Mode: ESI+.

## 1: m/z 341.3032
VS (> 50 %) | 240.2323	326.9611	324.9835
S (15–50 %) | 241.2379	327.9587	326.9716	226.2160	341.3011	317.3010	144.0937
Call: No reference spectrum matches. Formula: undetermined. The spectrum may be mixed. Retention time: 341 s. CE 15.

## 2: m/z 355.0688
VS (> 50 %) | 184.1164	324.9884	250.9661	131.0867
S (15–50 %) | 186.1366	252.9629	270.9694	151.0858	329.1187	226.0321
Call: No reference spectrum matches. Formula: undetermined. Fragments with one fitting formula: 131.0867 C10H11+. The spectrum may be mixed. Retention time: 344 s. CE 15.

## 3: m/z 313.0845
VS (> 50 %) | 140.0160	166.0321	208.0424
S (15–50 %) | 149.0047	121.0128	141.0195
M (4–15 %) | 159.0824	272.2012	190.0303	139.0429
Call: [M+H]+ of C13H16N2O5S, probably Acetaminophen mercapturate, CC(=O)Nc1ccc(O)c(SCC(NC(C)=O)C(=O)O)c1. Estimated probability 0.71. The spectrum may be mixed. Retention time: 345 s. CE 15.
Candidates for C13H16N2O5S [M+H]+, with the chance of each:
- Acetaminophen mercapturate, CC(=O)Nc1ccc(O)c(SCC(NC(C)=O)C(=O)O)c1 71%
- none of these 29%
Peaks:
- 208.0424 = C10H10NO2S+
- 166.0321 = C8H8NOS+
- 149.0047 = C8H5OS+
- 140.0160 = C6H6NOS+
- 139.0429 = C4H11O3S+
- 121.0128 = C3H5O5+

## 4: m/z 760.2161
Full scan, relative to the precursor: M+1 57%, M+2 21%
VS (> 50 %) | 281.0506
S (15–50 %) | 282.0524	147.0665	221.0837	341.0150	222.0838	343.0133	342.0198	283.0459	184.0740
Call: Likely siloxane background ion. Estimated probability 0.95. Retention time: 348 s. CE 15.

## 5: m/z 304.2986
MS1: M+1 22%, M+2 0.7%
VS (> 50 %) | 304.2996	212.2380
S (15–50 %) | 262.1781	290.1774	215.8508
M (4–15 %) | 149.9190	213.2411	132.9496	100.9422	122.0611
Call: Tentatively Benzododecinium, CCCCCCCCCCCC[N+](C)(C)Cc1ccccc1 or a related isomer (C21H38N, [M]+). Retention time: 351 s. CE 15.

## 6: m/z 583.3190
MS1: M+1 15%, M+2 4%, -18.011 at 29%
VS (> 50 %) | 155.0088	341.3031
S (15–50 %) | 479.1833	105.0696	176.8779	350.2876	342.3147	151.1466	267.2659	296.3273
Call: Best ion formula, uncertain: C27H52O11P+. A better scan would help confirm this. Much of the strong signal is not assigned to this ion. Retention time: 352 s. CE 15.

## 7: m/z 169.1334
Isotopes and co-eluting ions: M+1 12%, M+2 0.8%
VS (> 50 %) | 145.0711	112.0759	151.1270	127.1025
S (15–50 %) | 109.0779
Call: Best ion formula, uncertain: C9H17N2O+. Much of the strong signal is not assigned to this ion. Retention time: 357 s. CE 15.

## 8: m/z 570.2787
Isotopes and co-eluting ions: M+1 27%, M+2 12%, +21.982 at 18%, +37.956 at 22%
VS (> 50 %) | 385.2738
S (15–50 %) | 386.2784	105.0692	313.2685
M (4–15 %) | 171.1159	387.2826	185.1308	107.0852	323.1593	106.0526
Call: Tentatively the lipid PS 22:4 (C28H46NO10P, [M+H-H2O]+). Estimated probability 0.58. Retention time: 361 s. CE 15.
Peaks:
- 171.1159 = C13H15+
- 107.0852 = C8H11+
- 105.0692 = C8H9+

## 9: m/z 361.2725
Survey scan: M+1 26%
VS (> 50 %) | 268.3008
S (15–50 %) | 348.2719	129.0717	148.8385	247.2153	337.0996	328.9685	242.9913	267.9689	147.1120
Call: Best ion formula, uncertain: C23H37O3+. Much of the strong signal is not assigned to this ion. Retention time: 362 s. CE 15.

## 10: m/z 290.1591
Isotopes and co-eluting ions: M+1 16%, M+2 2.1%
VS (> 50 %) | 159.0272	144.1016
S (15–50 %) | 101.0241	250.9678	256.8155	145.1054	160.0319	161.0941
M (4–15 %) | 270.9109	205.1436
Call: Best ion formula, uncertain: C13H24NO6+. A better scan would help confirm this. Retention time: 368 s. CE 15.

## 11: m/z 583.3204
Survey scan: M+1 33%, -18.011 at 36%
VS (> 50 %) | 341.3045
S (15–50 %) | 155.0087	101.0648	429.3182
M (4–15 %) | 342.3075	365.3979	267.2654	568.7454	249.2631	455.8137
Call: Tentatively the lipid LPI 18:0 (C27H53O12P, [M+H-H2O]+). Retention time: 377 s. CE 15.

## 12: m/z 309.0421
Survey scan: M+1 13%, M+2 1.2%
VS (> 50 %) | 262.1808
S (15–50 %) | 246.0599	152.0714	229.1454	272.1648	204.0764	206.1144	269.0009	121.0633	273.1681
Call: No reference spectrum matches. Formula: undetermined. Retention time: 380 s. CE 15.

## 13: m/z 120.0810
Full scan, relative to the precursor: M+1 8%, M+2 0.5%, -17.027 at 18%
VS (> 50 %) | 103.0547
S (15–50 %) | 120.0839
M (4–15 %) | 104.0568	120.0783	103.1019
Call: Best ion formula, uncertain: C8H10N+. Estimated probability 0.68. Retention time: 385 s. CE 15.
Peaks:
- 103.0547 = C8H7+

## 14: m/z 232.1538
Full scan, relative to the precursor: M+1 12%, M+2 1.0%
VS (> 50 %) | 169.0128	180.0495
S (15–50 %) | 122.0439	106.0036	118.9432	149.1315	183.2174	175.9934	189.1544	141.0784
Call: Best ion formula, uncertain: C11H22NO4+. A better scan would help confirm this. Much of the strong signal is not assigned to this ion. Retention time: 391 s. CE 15.

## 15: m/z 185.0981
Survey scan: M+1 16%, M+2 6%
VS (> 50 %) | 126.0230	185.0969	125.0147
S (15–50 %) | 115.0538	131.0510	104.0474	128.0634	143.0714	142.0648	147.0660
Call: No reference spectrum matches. Formula: undetermined. Retention time: 392 s. CE 15.

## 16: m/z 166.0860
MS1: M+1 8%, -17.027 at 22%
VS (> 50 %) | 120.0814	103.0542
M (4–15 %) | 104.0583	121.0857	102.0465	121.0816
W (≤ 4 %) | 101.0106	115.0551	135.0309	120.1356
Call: [M+H]+ of C9H11NO2; probably Phenylalanine, NC(Cc1ccccc1)C(=O)O or a near isomer. Likely class: Carboxylic acids and derivatives. Estimated probability 0.72. Retention time: 394 s. CE 15.
Candidates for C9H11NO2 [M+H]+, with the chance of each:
- Phenylalanine, NC(Cc1ccccc1)C(=O)O 45%
- none of these 55%
Peaks:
- 120.0814 = C8H10N+
- 103.0542 = C8H7+

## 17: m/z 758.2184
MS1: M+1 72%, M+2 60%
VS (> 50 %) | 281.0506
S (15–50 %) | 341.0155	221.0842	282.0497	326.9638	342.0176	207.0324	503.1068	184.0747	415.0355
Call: Likely siloxane background ion. Estimated probability 0.95. Retention time: 400 s. CE 15.

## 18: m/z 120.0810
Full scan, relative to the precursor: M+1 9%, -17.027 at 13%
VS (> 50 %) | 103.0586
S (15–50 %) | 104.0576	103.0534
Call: Composition C8H10N+; not identified further. A better scan would help confirm this. Much of the strong signal is not assigned to this ion. Retention time: 401 s. CE 15.

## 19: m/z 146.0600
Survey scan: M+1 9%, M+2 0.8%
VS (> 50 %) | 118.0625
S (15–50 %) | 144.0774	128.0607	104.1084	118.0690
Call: Best ion formula, uncertain: C9H8NO+. Retention time: 401 s. CE 15.

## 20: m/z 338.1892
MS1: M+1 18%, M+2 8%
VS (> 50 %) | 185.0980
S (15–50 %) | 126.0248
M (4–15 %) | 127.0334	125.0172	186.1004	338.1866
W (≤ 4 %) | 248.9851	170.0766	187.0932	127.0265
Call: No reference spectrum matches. Formula candidates: C17H28N3O2S+, score 0.12. Retention time: 404 s. CE 15.

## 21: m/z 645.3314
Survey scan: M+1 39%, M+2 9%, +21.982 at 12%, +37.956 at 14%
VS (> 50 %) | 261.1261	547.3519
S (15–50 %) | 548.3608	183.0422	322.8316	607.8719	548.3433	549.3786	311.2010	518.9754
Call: Tentatively CCCCCC=CCC=CCC=CCC=CCCCC(=O)SCCNC(=O)CCNC(=O)C(O)C(C)(C)COP(=O)(O)O or a related isomer (C31H53N2O8PS, [M+H]+). Likely class: Carboxylic acids and derivatives. A better scan would help confirm this. Estimated probability 0.66. Retention time: 406 s. CE 15.
Candidates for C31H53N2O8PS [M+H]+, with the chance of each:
- CCCCCC=CCC=CCC=CCC=CCCCC(=O)SCCNC(=O)CCNC(=O)C(O)C(C)(C)COP(=O)(O)O 66%
- none of these 34%
Peaks:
- 549.3786 = C31H54N2O4P+
- 548.3433 = C31H50NO5S+
- 547.3519 = C27H52N2O7P+
- 183.0422 = C5H12O5P+

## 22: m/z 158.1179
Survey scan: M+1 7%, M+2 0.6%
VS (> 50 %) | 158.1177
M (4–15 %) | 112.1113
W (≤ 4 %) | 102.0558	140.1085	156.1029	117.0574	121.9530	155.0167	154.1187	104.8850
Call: Composition C8H16NO2+; not identified further. A better scan would help confirm this. Retention time: 407 s. CE 15.

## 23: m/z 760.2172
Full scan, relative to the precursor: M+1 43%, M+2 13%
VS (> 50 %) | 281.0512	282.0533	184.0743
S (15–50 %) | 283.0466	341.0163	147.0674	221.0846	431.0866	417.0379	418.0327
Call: Likely siloxane background ion. A better scan would help confirm this. Estimated probability 0.93. Retention time: 408 s. CE 15.

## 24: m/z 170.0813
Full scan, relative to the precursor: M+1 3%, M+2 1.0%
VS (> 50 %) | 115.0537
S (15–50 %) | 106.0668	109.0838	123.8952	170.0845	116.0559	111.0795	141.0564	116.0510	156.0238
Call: Composition C8H12NO3+; not identified further. A better scan would help confirm this. Much of the strong signal is not assigned to this ion. Retention time: 408 s. CE 15.

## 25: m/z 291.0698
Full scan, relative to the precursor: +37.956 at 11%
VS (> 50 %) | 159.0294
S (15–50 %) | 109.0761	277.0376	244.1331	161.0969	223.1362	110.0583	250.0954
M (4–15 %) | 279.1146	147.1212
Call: [M+Na]+ of C10H12N4O5, probably Inosine, O=c1nc[nH]c2c1ncn2C1OC(CO)C(O)C1O. A better scan would help confirm this. Estimated probability 0.87. Retention time: 409 s. CE 15.
Candidates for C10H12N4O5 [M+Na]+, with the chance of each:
- Inosine, O=c1nc[nH]c2c1ncn2C1OC(CO)C(O)C1O 87%
- none of these 13%
Peaks:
- 110.0583 = C4H9NNaO+
- 109.0761 = C6H9N2+

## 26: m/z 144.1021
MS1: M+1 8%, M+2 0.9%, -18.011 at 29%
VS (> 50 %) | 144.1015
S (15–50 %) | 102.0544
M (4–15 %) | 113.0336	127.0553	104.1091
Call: Best ion formula, uncertain: C7H14NO2+. Estimated probability 0.89. Retention time: 416 s. CE 15.
Peaks:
- 144.1015 = C7H14NO2+ precursor
- 102.0544 = C4H8NO2+

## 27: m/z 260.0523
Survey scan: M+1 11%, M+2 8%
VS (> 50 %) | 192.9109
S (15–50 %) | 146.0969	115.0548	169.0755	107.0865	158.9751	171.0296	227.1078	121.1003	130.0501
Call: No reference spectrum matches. Formula: undetermined. Fragments with one fitting formula: 130.0501 C5H8NO3+. Retention time: 417 s. CE 15.

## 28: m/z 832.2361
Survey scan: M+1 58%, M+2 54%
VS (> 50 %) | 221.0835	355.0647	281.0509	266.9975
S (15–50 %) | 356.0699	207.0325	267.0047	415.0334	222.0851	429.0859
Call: Likely siloxane background ion. Estimated probability 0.95. Retention time: 420 s. CE 15.

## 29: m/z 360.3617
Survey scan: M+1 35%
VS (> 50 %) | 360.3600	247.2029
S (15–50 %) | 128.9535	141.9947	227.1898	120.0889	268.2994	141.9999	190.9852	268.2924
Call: Composition C25H46N+; not identified further. A better scan would help confirm this. Much of the strong signal is not assigned to this ion. Retention time: 425 s. CE 15.

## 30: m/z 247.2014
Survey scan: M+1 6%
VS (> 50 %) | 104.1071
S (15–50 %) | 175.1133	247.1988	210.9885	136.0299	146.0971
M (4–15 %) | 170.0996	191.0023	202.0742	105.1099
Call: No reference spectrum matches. Formula: undetermined. Fragments with one fitting formula: 104.1071 C5H14NO+. Retention time: 426 s. CE 15.

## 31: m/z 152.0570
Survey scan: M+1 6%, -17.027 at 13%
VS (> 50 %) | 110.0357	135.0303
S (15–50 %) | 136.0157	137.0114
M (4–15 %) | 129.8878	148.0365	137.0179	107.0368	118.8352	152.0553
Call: Composition C5H6N5O+; not identified further. Likely class: Imidazopyrimidines. A better scan would help confirm this. Estimated probability 0.98. Retention time: 432 s. CE 15.
Peaks:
- 152.0553 = C5H6N5O+ precursor
- 135.0303 = C5H3N4O+
- 110.0357 = C4H4N3O+

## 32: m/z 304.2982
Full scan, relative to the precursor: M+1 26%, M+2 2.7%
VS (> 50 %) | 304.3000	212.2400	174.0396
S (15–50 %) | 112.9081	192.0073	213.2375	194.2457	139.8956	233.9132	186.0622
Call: Composition C21H38N+; not identified further. A better scan would help confirm this. Much of the strong signal is not assigned to this ion. Retention time: 435 s. CE 15.

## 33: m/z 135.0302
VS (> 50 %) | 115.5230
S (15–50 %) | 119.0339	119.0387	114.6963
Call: Best ion formula, uncertain: C5H3N4O+. Another ion of the same compound would help confirm this. Much of the strong signal is not assigned to this ion. The spectrum may be mixed. Retention time: 436 s. CE 15.

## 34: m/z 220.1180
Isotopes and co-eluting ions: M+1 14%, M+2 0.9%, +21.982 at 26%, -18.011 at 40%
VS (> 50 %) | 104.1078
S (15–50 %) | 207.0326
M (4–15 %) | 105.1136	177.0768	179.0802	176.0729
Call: Best ion formula, uncertain: C9H18NO5+. Estimated probability 0.51. Retention time: 438 s. CE 15.
Peaks:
- 177.0768 = C7H13O5+
- 104.1078 = C5H14NO+

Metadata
Instrument: Waters SYNAPT G2-S
